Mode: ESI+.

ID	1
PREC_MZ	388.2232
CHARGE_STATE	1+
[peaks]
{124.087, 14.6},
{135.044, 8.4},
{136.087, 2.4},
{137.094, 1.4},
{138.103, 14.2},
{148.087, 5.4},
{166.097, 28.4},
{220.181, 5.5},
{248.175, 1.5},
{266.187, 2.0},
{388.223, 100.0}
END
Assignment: Formula candidates: C21H30N3O4+, score 0.78. The first would be C21H29N3O4 as [M+H]+. Under C21H30N3O4+: peaks explained: 266.187 C14H24N3O2+, 248.175 C14H22N3O+, 220.181 C13H22N3+, 166.097 C8H12N3O+, 148.087 C8H10N3+, 138.103 C7H12N3+, 136.087 C7H10N3+, 135.044 C8H7O2+, 124.087 C6H10N3+. Observed at 240 s.

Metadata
Source given for the study: environmental samples
Instrument: Q Exactive
Study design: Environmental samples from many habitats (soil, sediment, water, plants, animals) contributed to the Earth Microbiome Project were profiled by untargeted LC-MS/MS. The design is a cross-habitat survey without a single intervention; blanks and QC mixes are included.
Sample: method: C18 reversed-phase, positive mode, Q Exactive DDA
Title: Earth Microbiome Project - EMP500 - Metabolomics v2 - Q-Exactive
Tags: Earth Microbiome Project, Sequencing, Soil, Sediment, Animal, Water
